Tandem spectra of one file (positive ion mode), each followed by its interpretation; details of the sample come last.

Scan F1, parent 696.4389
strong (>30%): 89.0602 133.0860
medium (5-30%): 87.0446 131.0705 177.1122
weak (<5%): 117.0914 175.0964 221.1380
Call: [M+NH4]+ of C30H62O16, probably HO-PEG15-OH, OCCOCCOCCOCCOCCOCCOCCOCCOCCOCCOCCOCCOCCOCCOCCO. Class: Organooxygen compounds. Eluted at 4.4 min.
Ranked candidates for C30H62O16 [M+NH4]+: HO-PEG15-OH, OCCOCCOCCOCCOCCOCCOCCOCCOCCOCCOCCOCCOCCOCCOCCO, p=89% | something else, p=11%
Peak formulas, by exact mass: m/z 87.0446 C4H7O2+ | m/z 89.0602 C4H9O2+ (*CCOCCO) | m/z 131.0705 C6H11O3+ | m/z 133.0860 C6H13O3+ (*CCOCCOCCO) | m/z 177.1122 C8H17O4+ (*CCOCCOCCOCCO)

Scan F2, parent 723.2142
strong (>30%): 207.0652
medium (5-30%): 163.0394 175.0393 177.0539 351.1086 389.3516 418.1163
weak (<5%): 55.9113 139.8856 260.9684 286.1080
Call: C33H39O18+; most likely C33H38O18 as [M+H]+. No structure assigned. Eluted at 4.5 min.
Ranked candidates for C33H38O18 [M+H]+: COc1cc(C=CC(=O)OCC2OC(Oc3ccc(C=CC(=O)OC4CC(O)(C(=O)O)CC(O)C4O)cc3O)C(O)C(O)C2O)cc(OC)c1O, p=22% | something else, p=78%
Peak formulas, by exact mass: m/z 163.0394 C9H7O3+ | m/z 175.0393 C10H7O3+ | m/z 177.0539 C10H9O3+ | m/z 207.0652 C11H11O4+ | m/z 351.1086 C17H19O8+

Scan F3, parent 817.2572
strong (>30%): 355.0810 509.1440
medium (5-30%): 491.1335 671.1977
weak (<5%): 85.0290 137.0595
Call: Ion formula probably C39H45O19+. Another ion of the same compound would help confirm this. Eluted at 4.5 min.
Peak formulas, by exact mass: m/z 137.0595 C8H9O2+ | m/z 355.0810 C19H15O7+ | m/z 491.1335 C27H23O9+ | m/z 509.1440 C27H25O10+ | m/z 671.1977 C33H35O15+ (C6H10O4 lost)

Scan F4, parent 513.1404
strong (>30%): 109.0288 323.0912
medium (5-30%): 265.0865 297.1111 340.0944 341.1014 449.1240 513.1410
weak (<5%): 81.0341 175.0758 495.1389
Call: Ion formula probably C26H25O11+. Eluted at 4.5 min.
Peak formulas, by exact mass: m/z 81.0341 C5H5O+ | m/z 109.0288 C6H5O2+ | m/z 265.0865 C17H13O3+ | m/z 297.1111 C18H17O4+ | m/z 323.0912 C19H15O5+ (C7H10O6 lost) | m/z 340.0944 C19H16O6+• | m/z 341.1014 C19H17O6+ (C7H8O5 lost) | m/z 449.1240 C25H21O8+ (CH2O2 + H2O lost) | m/z 513.1410 C26H25O11+ precursor

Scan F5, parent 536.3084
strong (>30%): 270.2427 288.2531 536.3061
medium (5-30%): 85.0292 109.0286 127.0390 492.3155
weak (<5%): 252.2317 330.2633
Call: Ion formula probably C25H46NO11+. This scan alone may not settle the call. Eluted at 4.5 min.
Peak formulas, by exact mass: m/z 85.0292 C4H5O2+ | m/z 109.0286 C6H5O2+ | m/z 127.0390 C6H7O3+ | m/z 252.2317 C16H30NO+ | m/z 270.2427 C16H32NO2+ | m/z 288.2531 C16H34NO3+ | m/z 330.2633 C18H36NO4+ | m/z 492.3155 C24H46NO9+ (CO2 lost) | m/z 536.3061 C25H46NO11+ precursor

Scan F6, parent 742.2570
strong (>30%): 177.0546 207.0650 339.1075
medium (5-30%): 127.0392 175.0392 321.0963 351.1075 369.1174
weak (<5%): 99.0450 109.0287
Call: [M+NH4]+ of C33H40O18; a weak lead is COc1cc(C=CC(=O)OC2C(O)C(CO)OC(OC3(CO)OC(COC(=O)C=Cc4cc(OC)c(O)c(OC)c4)C(O)C3O)C2O)ccc1O or something close to it. Class: Cinnamic acids and derivatives. Eluted at 4.5 min.
Peak formulas, by exact mass: m/z 127.0392 C6H7O3+ | m/z 175.0392 C10H7O3+ | m/z 177.0546 C10H9O3+ | m/z 207.0650 C11H11O4+ | m/z 321.0963 C16H17O7+ | m/z 339.1075 C16H19O8+ | m/z 351.1075 C17H19O8+ | m/z 369.1174 C17H21O9+

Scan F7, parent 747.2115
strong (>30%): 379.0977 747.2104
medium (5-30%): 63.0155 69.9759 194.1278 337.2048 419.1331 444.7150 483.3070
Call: C33H40NaO18+; most likely C33H40O18 as [M+Na]+. No structure assigned. Eluted at 4.6 min.
Ranked candidates for C33H40O18 [M+Na]+: COc1cc(C=CC(=O)OC2C(O)C(CO)OC2(COC(=O)C=Cc2cc(OC)c(O)c(OC)c2)OC2OC(CO)C(O)C(O)C2O)ccc1O, p=19% | Arillanin A, COc1cc(C=CC(=O)OC2C(O)C(CO)OC2(CO)OC2OC(COC(=O)C=Cc3cc(OC)c(O)c(OC)c3)C(O)C(O)C2O)ccc1O, p=10% | 2-Feruloyl-1-sinapoylgentiobiose, COc1cc(C=CC(=O)OC2C(OC(=O)C=Cc3cc(OC)c(O)c(OC)c3)OC(COC3OC(CO)C(O)C(O)C3O)C(O)C2O)ccc1O, p=10% | COc1cc(C=CC(=O)OC2C(O)C(CO)OC(OC3(CO)OC(COC(=O)C=Cc4cc(OC)c(O)c(OC)c4)C(O)C3O)C2O)ccc1O, p=6% | COc1cc(C=CC(=O)OCC2(OC3OC(CO)C(O)C(O)C3O)OC(CO)C(O)C2OC(=O)C=Cc2cc(OC)c(O)c(OC)c2)ccc1O, p=5% | something else, p=50%
Peak formulas, by exact mass: m/z 379.0977 C25H15O4+ | m/z 747.2104 C33H40NaO18+ precursor

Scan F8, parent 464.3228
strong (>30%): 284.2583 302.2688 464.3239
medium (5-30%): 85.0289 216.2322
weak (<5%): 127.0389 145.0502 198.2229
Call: C23H46NO8+; most likely C23H45NO8 as [M+H]+. No structure assigned. Eluted at 4.6 min.
Peak formulas, by exact mass: m/z 85.0289 C4H5O2+ | m/z 127.0389 C6H7O3+ | m/z 216.2322 C13H30NO+ | m/z 284.2583 C17H34NO2+ (C6H12O6 lost) | m/z 302.2688 C17H36NO3+ (C6H10O5 lost) | m/z 464.3239 C23H46NO8+ precursor

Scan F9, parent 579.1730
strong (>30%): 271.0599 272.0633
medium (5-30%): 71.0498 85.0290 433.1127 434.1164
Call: [M+H]+ of C27H30O14; a weak lead is Isorhoifolin, CC1OC(OCC2OC(Oc3cc(O)c4c(=O)cc(-c5ccc(O)cc5)oc4c3)C(O)C(O)C2O)C(O)C(O)C1O or something close to it. Eluted at 4.6 min.
Ranked candidates for C27H30O14 [M+H]+: Isorhoifolin, CC1OC(OCC2OC(Oc3cc(O)c4c(=O)cc(-c5ccc(O)cc5)oc4c3)C(O)C(O)C2O)C(O)C(O)C1O, p=66% | something else, p=34%
Peak formulas, by exact mass: m/z 71.0498 C4H7O+ | m/z 85.0290 C4H5O2+ | m/z 271.0599 C15H11O5+ | m/z 433.1127 C21H21O10+ (C6H10O4 lost)

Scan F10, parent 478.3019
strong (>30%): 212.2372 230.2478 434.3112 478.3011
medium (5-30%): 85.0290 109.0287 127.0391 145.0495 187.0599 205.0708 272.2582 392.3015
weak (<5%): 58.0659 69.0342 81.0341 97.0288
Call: Composition C23H44NO9+; not identified further. This scan alone may not settle the call. Eluted at 4.6 min.
Peak formulas, by exact mass: m/z 69.0342 C4H5O+ | m/z 85.0290 C4H5O2+ | m/z 97.0288 C5H5O2+ | m/z 109.0287 C6H5O2+ | m/z 127.0391 C6H7O3+ | m/z 145.0495 C6H9O4+ | m/z 187.0599 C8H11O5+ | m/z 205.0708 C8H13O6+ | m/z 212.2372 C14H30N+ | m/z 230.2478 C14H32NO+ | m/z 272.2582 C16H34NO2+ | m/z 392.3015 C20H42NO6+ (C3H2O3 lost) | m/z 434.3112 C22H44NO7+ (CO2 lost) | m/z 478.3011 C23H44NO9+ precursor

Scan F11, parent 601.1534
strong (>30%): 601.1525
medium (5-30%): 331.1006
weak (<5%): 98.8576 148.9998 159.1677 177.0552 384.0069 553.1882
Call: Ion formula probably C27H30NaO14+. Eluted at 4.6 min.
Ranked candidates for C27H30O14 [M+Na]+: CC1OC(OCC2OC(Oc3c(-c4ccccc4)oc4cc(O)cc(O)c4c3=O)C(O)C(O)C2O)C(O)C(O)C1O, p=11% | CC1OC(OCC2OC(Oc3cc(O)c4c(=O)c(O)c(-c5ccccc5)oc4c3)C(O)C(O)C2O)C(O)C(O)C1O, p=8% | CC1OC(OC2C(Oc3ccc(-c4coc5cc(O)cc(O)c5c4=O)cc3)OC(CO)C(O)C2O)C(O)C(O)C1O, p=4% | Galangin 3-[galactosyl-(1->4)-rhamnoside], CC1OC(Oc2c(-c3ccccc3)oc3cc(O)cc(O)c3c2=O)C(O)C(O)C1OC1OC(CO)C(O)C(O)C1O, p=3% | something else, p=74%
Peak formulas, by exact mass: m/z 177.0552 C10H9O3+ | m/z 331.1006 C12H20NaO9+ | m/z 601.1525 C27H30NaO14+ precursor

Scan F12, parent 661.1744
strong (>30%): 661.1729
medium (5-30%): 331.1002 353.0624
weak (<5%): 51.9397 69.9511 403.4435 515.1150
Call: C29H34NaO16+; most likely C29H34O16 as [M+Na]+. No structure assigned. Class: Flavonoids. Eluted at 4.6 min.
Ranked candidates for C29H34O16 [M+Na]+: Ombuoside, COc1cc(O)c2c(=O)c(OC3OC(COC4OC(C)C(O)C(O)C4O)C(O)C(O)C3O)c(-c3ccc(OC)c(O)c3)oc2c1, p=13% | Rhamnazin 3-rutinoside, COc1cc(O)c2c(=O)c(OC3OC(COC4OC(C)C(O)C(O)C4O)C(O)C(O)C3O)c(-c3ccc(O)c(OC)c3)oc2c1, p=7% | something else, p=80%
Peak formulas, by exact mass: m/z 331.1002 C12H20NaO9+ | m/z 353.0624 C17H14NaO7+ | m/z 515.1150 C23H24NaO12+ (C6H10O4 lost) | m/z 661.1729 C29H34NaO16+ precursor

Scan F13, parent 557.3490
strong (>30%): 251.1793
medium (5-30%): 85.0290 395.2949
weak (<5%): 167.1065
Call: Ion formula probably C33H49O7+. Class: Steroids and steroid derivatives. Eluted at 4.8 min.
Peak formulas, by exact mass: m/z 85.0290 C4H5O2+ | m/z 167.1065 C10H15O2+ | m/z 251.1793 C19H23+ | m/z 395.2949 C27H39O2+ (C6H10O5 lost)

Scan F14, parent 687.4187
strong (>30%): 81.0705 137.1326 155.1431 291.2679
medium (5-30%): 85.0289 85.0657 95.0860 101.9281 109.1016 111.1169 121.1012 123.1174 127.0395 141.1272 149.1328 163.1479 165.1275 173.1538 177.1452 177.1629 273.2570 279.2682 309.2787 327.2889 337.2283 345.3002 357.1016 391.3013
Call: Ion formula probably C32H63O15+. This scan alone may not settle the call. Eluted at 4.8 min.
Peak formulas, by exact mass: m/z 81.0705 C6H9+ | m/z 85.0289 C4H5O2+ | m/z 85.0657 C5H9O+ | m/z 95.0860 C7H11+ | m/z 109.1016 C8H13+ | m/z 111.1169 C8H15+ | m/z 121.1012 C9H13+ | m/z 123.1174 C9H15+ | m/z 127.0395 C6H7O3+ | m/z 137.1326 C10H17+ | m/z 141.1272 C9H17O+ | m/z 149.1328 C11H17+ | m/z 155.1431 C10H19O+ | m/z 163.1479 C12H19+ | m/z 165.1275 C11H17O+ | m/z 173.1538 C10H21O2+ | m/z 273.2570 C20H33+ | m/z 279.2682 C19H35O+ | m/z 291.2679 C20H35O+ | m/z 309.2787 C20H37O2+ | m/z 327.2889 C20H39O3+ | m/z 345.3002 C20H41O4+ | m/z 357.1016 C12H21O12+

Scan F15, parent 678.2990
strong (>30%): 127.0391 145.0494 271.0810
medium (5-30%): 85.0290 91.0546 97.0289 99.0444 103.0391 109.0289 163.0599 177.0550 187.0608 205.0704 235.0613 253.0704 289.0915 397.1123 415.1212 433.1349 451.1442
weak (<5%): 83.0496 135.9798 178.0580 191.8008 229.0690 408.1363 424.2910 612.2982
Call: Ranked ion formulas (unconfirmed): C30H48NO16+ 0.71. If right, neutral C30H44O16, [M+NH4]+. Under C30H48NO16+: fragment formulas: 451.1442 C18H27O13+, 433.1349 C18H25O12+, 397.1123 C18H21O10+, 289.0915 C12H17O8+, 271.0810 C12H15O7+, 253.0704 C12H13O6+, 235.0613 C12H11O5+, 205.0704 C8H13O6+, 187.0608 C8H11O5+, 177.0550 C10H9O3+, 163.0599 C6H11O5+, 145.0494 C6H9O4+, 127.0391 C6H7O3+, 109.0289 C6H5O2+, 103.0391 C4H7O3+, 99.0444 C5H7O2+, 97.0289 C5H5O2+, 91.0546 C7H7+, 85.0290 C4H5O2+, 83.0496 C5H7O+. Eluted at 4.8 min.

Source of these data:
Sample origin: Trachycarpus fortunei
MS platform: Orbitrap Fusion
Material: leaf
Setting: botanical garden, adult live plants
Data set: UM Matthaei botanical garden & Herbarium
Keywords: Plant peptides
